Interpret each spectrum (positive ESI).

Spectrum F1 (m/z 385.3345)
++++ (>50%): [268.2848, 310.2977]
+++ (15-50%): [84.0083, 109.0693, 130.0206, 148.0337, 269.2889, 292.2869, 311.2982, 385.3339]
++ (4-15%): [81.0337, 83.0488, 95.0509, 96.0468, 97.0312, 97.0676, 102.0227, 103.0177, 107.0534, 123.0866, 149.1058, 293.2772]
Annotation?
By mass alone: 84.0083 C3H2NO2+, 83.0488 C5H7O+, 81.0337 C5H5O+. No formula scored well. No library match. It comes off at 327 s.

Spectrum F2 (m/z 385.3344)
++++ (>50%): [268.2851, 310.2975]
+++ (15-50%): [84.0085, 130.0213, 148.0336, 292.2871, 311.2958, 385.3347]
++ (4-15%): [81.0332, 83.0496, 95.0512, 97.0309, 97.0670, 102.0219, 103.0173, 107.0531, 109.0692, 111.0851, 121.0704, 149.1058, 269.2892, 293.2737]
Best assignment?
By mass alone: 84.0085 C3H2NO2+, 83.0496 C5H7O+, 81.0332 C5H5O+. No formula scored well. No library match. It comes off at 328 s.

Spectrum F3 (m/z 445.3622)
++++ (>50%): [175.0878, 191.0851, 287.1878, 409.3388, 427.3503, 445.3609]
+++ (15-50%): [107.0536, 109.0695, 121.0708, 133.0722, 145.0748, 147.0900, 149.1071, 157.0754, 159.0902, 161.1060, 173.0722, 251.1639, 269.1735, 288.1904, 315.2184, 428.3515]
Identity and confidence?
Precursor loses H2O to 427.3503. By mass alone: 149.1071 C9H13N2+. No formula scored well. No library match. It comes off at 329 s.

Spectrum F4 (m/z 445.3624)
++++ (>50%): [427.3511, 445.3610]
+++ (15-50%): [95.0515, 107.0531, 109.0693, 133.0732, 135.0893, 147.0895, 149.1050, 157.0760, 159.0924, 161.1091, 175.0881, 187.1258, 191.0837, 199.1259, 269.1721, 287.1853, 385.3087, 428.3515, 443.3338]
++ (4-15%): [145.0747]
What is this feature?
Precursor loses H2O to 427.3511. By mass alone: 157.0760 C10H9N2+. No formula scored well. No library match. It comes off at 332 s.

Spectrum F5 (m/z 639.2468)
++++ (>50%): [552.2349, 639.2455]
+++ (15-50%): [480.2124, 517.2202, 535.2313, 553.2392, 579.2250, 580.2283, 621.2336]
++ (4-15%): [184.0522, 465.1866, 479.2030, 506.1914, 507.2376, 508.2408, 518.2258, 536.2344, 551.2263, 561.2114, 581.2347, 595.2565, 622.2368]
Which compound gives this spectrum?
Precursor loses CO2 to 595.2565, C2H4O2 to 579.2250. Fragments: 621.2336 C35H33N4O7+, 595.2565 C34H35N4O6+, 506.1914 C27H28N3O7+, 480.2124 C26H30N3O6+. Likely formula C35H34N4O8 ([M+H]+, ion C35H35N4O8+). It comes off at 333 s.

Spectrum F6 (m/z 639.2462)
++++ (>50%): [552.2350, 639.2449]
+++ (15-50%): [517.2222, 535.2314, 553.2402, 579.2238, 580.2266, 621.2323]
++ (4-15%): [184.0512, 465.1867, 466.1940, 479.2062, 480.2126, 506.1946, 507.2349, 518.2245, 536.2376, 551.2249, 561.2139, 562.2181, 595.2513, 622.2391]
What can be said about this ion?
Precursor loses C2H4O2 to 579.2238. Main product ions: 579.2238 C33H31N4O6+, 561.2139 C33H29N4O5+, 184.0512 C10H6N3O+. Likely formula C35H34N4O8 ([M+H]+, ion C35H35N4O8+). It comes off at 334 s.

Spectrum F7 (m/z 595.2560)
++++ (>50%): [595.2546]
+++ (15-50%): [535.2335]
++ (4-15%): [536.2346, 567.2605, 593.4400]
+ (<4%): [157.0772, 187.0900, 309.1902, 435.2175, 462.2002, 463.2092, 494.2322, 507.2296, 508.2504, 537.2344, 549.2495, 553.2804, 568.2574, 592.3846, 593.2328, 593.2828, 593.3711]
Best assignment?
Precursor loses CO to 567.2605, C2H4O2 to 535.2335. Likely formula C34H34N4O6 ([M+H]+, ion C34H35N4O6+). This scan alone may not settle the call. (p = 0.76). It comes off at 344 s.

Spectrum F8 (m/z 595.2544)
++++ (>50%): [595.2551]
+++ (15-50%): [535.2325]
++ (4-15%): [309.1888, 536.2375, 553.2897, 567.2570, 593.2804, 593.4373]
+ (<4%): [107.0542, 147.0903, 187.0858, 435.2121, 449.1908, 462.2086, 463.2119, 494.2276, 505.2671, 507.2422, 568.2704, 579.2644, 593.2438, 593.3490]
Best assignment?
Precursor loses C2H4O2 to 535.2325. Tentative composition C34H35N4O6+. This scan alone may not settle the call. It comes off at 345 s.

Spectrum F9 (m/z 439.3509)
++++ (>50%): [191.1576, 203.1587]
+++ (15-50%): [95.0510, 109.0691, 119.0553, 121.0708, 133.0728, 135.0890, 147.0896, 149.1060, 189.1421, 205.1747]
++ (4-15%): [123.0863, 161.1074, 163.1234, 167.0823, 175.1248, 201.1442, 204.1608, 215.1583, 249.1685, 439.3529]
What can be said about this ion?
By mass alone: 163.1234 C10H15N2+, 161.1074 C10H13N2+. No formula scored well. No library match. It comes off at 355 s.

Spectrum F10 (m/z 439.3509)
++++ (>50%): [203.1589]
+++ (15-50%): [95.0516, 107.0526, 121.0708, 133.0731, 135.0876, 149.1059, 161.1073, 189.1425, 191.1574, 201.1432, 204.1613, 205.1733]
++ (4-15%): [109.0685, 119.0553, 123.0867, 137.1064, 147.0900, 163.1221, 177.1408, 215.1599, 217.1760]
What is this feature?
By mass alone: 161.1073 C10H13N2+. No formula scored well. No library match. It comes off at 357 s.

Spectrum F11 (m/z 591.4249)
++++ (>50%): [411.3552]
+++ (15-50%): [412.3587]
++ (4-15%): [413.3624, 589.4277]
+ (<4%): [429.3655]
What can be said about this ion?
Tentative composition C35H59O7+. This scan alone may not settle the call. Some main peaks are unassigned, so the spectrum may be mixed. It comes off at 360 s.

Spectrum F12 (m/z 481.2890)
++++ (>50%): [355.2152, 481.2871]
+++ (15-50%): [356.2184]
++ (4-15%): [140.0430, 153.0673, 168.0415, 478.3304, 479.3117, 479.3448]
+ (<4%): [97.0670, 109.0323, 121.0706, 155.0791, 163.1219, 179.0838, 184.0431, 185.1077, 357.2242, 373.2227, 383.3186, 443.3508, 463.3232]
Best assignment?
Tentative formulas, best first: C23H42N2NaO7+ (56% of fragment height). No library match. It comes off at 360 s.

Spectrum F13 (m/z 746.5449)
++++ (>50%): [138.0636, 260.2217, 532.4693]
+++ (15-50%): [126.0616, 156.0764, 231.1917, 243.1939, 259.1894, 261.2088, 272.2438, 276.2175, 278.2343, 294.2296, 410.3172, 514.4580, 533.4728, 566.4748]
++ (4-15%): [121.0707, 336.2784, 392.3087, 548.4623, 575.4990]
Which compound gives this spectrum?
By mass alone: 156.0764 C6H10N3O2+. No formula scored well. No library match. It comes off at 372 s.

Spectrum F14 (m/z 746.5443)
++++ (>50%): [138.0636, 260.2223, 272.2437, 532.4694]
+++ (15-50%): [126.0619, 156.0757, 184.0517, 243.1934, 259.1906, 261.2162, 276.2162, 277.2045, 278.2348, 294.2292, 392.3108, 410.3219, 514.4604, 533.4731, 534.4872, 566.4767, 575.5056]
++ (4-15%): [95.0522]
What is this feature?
No formula scored well. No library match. It comes off at 374 s.

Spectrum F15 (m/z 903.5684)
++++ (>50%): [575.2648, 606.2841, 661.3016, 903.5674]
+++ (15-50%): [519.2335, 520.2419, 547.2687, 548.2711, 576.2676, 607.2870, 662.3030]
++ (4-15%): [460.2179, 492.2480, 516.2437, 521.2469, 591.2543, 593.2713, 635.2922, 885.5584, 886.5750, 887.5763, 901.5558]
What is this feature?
Tentative composition C55H75N4O7+. The call may need more than this one scan. (p = 0.56). It comes off at 390 s.

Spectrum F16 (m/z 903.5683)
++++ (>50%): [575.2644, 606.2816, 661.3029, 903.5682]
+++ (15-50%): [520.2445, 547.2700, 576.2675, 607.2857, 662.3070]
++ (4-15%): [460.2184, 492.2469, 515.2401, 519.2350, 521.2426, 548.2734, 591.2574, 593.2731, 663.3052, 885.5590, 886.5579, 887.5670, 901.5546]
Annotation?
Tentative composition C55H75N4O7+. The call may need more than this one scan. (p = 0.59). It comes off at 392 s.

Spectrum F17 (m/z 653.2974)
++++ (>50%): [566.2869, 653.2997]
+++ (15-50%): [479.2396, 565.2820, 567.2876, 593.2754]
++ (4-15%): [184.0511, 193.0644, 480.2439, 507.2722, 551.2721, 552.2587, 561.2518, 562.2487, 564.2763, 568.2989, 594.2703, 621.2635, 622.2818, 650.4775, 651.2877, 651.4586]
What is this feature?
Precursor loses C2H4O2 to 593.2754. Assigned ions: 593.2754 C35H37N4O5+, 565.2820 C34H37N4O4+, 480.2439 C34H30N3+, 193.0644 C14H9O+, 184.0511 C10H6N3O+. Likely formula C37H40N4O7 ([M+H]+, ion C37H41N4O7+). It comes off at 392 s.

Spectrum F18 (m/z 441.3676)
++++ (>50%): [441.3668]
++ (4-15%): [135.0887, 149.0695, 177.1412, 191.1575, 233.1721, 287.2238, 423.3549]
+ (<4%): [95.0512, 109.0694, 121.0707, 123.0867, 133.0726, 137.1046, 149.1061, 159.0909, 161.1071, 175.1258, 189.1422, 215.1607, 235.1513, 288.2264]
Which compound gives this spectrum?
By mass alone: 161.1071 C10H13N2+. No formula scored well. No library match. It comes off at 395 s.

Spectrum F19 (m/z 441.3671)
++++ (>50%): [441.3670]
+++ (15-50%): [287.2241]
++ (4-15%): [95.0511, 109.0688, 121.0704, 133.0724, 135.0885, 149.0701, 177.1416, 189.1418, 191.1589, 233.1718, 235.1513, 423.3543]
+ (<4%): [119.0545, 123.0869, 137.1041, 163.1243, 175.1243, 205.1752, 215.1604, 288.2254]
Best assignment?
No formula scored well. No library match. It comes off at 396 s.

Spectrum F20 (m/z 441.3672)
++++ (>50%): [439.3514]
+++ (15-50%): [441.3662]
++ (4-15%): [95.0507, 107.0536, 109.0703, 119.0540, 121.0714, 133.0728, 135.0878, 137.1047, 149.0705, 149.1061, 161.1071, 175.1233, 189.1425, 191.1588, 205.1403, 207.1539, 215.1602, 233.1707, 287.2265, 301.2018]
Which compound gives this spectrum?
By mass alone: 161.1071 C10H13N2+, 149.0705 C8H9N2O+. No formula scored well. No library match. It comes off at 400 s.

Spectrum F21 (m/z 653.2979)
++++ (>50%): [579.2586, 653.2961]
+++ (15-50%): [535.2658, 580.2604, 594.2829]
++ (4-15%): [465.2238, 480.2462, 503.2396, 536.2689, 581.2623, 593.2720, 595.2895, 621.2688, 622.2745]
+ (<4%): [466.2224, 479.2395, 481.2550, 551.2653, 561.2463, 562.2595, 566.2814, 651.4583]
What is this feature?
Likely formula C37H40N4O7 ([M+H]+, ion C37H41N4O7+). (p = 0.78). It comes off at 400 s.
Ranked candidates for C37H40N4O7 [M+H]+: C=Cc1c2[nH]c(c1C)C=C1N=C(C(=C(O)C(=O)OC)C3=NC(=CC4=NC(=C2)C(C)=C4CC)C(C)=C3C(=O)OC)C(CCC(=O)OC)C1C, p=13% | not listed, p=87%

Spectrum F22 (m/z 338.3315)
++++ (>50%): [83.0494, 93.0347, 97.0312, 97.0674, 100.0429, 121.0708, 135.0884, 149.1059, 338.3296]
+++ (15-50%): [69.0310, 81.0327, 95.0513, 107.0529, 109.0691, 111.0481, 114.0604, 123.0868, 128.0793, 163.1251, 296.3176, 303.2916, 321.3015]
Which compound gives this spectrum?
By mass alone: 83.0494 C5H7O+. No formula scored well. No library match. It comes off at 408 s.

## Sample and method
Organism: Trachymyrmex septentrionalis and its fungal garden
Acquired on: impact HD
Run details: extract: dichloromethane:methanol 2:1; material: fungus garden; latitude and longitude as deposited: 35.86 N, 78.76 W
Data set: Trachymyrmex septentrionalis fungus gardens - NJ2017-NC2019
Accession: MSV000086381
